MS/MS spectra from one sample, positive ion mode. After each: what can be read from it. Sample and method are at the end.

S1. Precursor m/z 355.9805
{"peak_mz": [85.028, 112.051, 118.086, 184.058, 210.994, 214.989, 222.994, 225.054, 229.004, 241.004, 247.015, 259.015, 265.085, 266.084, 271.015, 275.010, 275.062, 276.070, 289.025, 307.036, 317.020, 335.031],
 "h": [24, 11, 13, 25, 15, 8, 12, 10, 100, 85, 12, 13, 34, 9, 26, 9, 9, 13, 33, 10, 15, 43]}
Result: Low-mass fragments fit 118.086 C5H12NO2+, 112.051 C4H6N3O+, 85.028 C4H5O2+. RT = 15 s

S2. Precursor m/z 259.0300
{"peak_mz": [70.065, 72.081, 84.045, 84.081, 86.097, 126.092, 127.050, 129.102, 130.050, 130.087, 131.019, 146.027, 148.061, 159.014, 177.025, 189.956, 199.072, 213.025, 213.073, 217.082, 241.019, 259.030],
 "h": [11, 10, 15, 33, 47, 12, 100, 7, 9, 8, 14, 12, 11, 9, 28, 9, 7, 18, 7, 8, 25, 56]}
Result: Candidate ion formulas, none certain: C10H12ClN2O2S+ (score 0.76, explains 74%); C9H12N2O3PS+ (score 0.23, explains 78%). The first would be C10H11ClN2O2S as [M+H]+. If C10H12ClN2O2S+: fragment formulas: 241.019 C10H10ClN2OS+, 213.025 C9H10ClN2S+, 177.025 C6H10ClN2S+, 146.027 C5H8NO2S+, 127.050 C5H7N2O2+, 126.092 C7H12NO+, 84.081 C5H10N+, 84.045 C4H6NO+, 72.081 C4H10N+, 70.065 C4H8N+. Mass differences fit H2O to 241.019, CH2O2 to 213.025. RT = 25 s

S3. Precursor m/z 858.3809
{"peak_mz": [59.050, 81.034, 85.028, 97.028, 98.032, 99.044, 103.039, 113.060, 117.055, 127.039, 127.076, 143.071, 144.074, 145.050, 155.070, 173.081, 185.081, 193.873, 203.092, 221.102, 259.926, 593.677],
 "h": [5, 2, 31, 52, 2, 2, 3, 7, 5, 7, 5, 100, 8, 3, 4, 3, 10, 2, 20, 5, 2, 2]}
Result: Tentative composition C33H64NO24+. Estimated probability 0.58. RT = 41 s.
Assigned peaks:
  221.102 = C9H17O6+
  203.092 = C9H15O5+
  185.081 = C9H13O4+
  155.070 = C8H11O3+
  143.071 = C7H11O3+
  127.076 = C7H11O2+
  127.039 = C6H7O3+
  117.055 = C5H9O3+
  113.060 = C6H9O2+
  97.028 = C5H5O2+
  85.028 = C4H5O2+
  59.050 = C3H7O+
